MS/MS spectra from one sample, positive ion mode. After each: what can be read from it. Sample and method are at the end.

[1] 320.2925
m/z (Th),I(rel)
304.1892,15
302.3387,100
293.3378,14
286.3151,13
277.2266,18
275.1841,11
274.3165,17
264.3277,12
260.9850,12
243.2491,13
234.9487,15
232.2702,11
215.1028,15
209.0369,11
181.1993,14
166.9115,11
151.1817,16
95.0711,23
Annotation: Ion formula probably C19H39NNaO+. This ion alone may not settle the call. tR 31.6 min.

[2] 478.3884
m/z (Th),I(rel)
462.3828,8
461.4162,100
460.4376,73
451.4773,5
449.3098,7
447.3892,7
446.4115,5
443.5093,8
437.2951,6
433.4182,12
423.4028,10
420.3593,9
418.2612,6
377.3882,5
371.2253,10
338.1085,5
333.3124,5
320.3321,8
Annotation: Ion formula probably C29H52NO4+. Some main peaks are unassigned, so the spectrum may be mixed. tR 33.2 min.

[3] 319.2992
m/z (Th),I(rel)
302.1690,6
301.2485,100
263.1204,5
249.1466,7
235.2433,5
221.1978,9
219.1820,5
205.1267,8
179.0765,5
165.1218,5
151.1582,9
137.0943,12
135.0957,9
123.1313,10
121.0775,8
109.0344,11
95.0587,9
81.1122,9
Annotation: Composition C22H39O+; not identified further. This scan alone may not settle the call. Some main peaks are unassigned, so the spectrum may be mixed. tR 32.9 min.

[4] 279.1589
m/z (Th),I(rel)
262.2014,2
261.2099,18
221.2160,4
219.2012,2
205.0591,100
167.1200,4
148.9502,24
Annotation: Composition C16H23O4+; not identified further. This scan alone may not settle the call. Some main peaks are unassigned, so the spectrum may be mixed. tR 31.8 min.

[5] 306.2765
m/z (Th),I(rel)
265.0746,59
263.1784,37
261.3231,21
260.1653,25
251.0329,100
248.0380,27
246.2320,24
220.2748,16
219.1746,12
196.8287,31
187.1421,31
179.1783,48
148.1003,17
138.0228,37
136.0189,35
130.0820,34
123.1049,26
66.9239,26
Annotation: Ion formula probably C18H37NNaO+. This ion alone may not settle the call. tR 31.5 min.

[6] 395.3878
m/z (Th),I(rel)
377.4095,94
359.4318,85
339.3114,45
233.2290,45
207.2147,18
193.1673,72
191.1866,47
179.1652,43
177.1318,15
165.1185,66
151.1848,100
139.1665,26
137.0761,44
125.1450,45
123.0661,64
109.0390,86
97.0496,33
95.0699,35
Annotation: Composition C26H51O2+; not identified further. This scan alone may not settle the call. Some main peaks are unassigned, so the spectrum may be mixed. tR 31.3 min.

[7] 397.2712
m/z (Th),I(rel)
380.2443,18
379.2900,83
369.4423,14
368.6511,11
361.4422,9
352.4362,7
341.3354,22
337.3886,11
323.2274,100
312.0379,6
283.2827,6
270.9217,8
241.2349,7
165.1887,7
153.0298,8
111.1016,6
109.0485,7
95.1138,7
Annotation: Losses from the precursor: NH3 to 380.2443. Fragments with one fitting formula: 153.0298 C6H5N2O3+. tR 31.8 min.

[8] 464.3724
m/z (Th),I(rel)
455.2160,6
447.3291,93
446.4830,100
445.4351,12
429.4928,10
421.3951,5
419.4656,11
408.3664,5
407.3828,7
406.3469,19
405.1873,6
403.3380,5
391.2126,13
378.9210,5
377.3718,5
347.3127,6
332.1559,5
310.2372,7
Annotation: Ion formula probably C28H50NO4+. This scan alone may not settle the call. Some main peaks are unassigned, so the spectrum may be mixed. tR 33.4 min.

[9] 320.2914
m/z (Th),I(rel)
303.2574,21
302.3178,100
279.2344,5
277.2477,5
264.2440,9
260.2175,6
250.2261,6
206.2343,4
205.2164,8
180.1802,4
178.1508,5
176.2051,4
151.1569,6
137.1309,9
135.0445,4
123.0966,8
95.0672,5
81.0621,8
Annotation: Ion formula probably C19H39NNaO+. This ion alone may not settle the call. Some main peaks are unassigned, so the spectrum may be mixed. tR 32.9 min.

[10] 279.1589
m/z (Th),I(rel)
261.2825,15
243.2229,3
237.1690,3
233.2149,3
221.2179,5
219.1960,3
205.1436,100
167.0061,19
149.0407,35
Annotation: Ion formula probably C16H23O4+. tR 32.9 min.

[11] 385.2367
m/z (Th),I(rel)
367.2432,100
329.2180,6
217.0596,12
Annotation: Composition C24H33O4+; not identified further. This scan alone may not settle the call. Some main peaks are unassigned, so the spectrum may be mixed. tR 33.8 min.

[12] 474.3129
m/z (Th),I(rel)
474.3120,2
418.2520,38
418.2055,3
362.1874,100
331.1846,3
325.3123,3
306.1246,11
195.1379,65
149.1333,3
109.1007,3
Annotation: Tentative formulas, best first: C28H45NO3P+, score 0.27. tR 30.7 min.

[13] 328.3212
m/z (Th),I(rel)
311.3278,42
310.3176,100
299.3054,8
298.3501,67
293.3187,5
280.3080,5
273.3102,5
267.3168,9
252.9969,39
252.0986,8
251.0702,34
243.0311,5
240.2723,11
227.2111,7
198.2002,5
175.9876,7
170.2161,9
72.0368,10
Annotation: Ion formula probably C20H42NO2+. tR 33.5 min.

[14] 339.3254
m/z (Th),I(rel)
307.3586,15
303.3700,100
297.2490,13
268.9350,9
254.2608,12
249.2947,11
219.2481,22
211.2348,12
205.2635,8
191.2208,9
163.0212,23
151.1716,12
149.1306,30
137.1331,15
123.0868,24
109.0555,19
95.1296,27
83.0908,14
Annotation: Ion formula probably C22H43O2+. Some main peaks are unassigned, so the spectrum may be mixed. tR 32.0 min.

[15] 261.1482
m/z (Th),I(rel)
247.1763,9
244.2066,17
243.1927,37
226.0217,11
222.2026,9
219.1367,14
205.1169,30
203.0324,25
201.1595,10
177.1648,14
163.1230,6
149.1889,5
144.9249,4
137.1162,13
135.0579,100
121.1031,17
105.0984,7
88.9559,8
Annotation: Ion formula probably C16H21O3+. This ion alone may not settle the call. Some main peaks are unassigned, so the spectrum may be mixed. tR 33.2 min.

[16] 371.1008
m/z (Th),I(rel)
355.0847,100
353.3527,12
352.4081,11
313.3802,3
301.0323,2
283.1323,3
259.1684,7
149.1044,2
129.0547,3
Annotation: Reads as siloxane background ion. This scan alone may not settle the call. tR 31.3 min.

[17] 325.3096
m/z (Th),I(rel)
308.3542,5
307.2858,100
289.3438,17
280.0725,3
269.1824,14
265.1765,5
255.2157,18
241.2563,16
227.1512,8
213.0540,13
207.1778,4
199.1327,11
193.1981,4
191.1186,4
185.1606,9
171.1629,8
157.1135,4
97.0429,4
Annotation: Composition C21H41O2+; not identified further. This scan alone may not settle the call. Some main peaks are unassigned, so the spectrum may be mixed. tR 31.5 min.

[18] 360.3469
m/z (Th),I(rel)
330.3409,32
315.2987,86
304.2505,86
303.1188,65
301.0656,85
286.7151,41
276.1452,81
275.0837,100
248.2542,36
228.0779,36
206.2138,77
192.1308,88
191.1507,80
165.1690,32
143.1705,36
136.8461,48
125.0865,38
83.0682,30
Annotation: Ion formula probably C21H46NO3+. Some main peaks are unassigned, so the spectrum may be mixed. tR 30.6 min.

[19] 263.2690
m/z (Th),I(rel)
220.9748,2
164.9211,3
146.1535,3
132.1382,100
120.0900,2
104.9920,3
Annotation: Ion formula probably C14H35N2O2+. tR 31.9 min.
Assigned peaks: 132.1382 C7H18NO+

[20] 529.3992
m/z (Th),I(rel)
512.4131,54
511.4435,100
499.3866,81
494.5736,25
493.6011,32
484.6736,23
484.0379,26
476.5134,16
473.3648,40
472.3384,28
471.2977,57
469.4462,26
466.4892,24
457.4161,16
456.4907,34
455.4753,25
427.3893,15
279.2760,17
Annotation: Ion formula probably C32H53N2O4+. This scan alone may not settle the call. Some main peaks are unassigned, so the spectrum may be mixed. tR 31.8 min.

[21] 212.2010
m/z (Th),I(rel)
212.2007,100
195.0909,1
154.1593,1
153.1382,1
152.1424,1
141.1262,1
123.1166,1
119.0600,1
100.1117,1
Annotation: Ion formula probably C13H26NO+. This scan alone may not settle the call. tR 33.7 min.

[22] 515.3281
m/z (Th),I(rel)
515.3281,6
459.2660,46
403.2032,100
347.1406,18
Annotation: C31H48O4P+; most likely C31H47O4P as [M+H]+. No structure assigned. tR 32.3 min.
Assigned peaks: 515.3281 precursor | 459.2660 C27H40O4P+ loss of C4H8 | 403.2032 C23H32O4P+ | 347.1406 C19H24O4P+

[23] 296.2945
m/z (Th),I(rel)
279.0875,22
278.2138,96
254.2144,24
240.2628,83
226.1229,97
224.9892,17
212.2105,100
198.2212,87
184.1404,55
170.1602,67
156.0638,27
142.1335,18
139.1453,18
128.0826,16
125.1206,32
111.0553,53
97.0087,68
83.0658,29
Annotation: Ion formula probably C19H38NO+. This scan alone may not settle the call. Some main peaks are unassigned, so the spectrum may be mixed. tR 30.6 min.

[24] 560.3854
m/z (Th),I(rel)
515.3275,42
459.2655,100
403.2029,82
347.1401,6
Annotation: Tentative formulas, best first: C33H55NO4P+, score 0.30. Losses from the precursor: C2H7N to 515.3275. tR 32.3 min.

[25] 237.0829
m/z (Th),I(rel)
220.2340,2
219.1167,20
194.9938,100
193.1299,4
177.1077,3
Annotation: Probably not a sample metabolite as such: calcium adduct ion, CaC8H21O3S+. This scan alone may not settle the call. tR 33.7 min.

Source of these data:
Source: Homo sapiens
Mass spectrometer: LTQ Orbitrap Velos
Study design: Primary human lung fibroblasts were infected with recombinant MERS coronavirus (icMERS-CoV) or mock-infected, and cells were collected over a 0 to 48 h time course for lipidomics. The design compares infected with time-matched mock cells, with five replicates per condition.
Method: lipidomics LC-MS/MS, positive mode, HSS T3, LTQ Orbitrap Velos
Material: primary lung fibroblasts
Treatment: mock infection (no virus)
Time: 0 h
Project: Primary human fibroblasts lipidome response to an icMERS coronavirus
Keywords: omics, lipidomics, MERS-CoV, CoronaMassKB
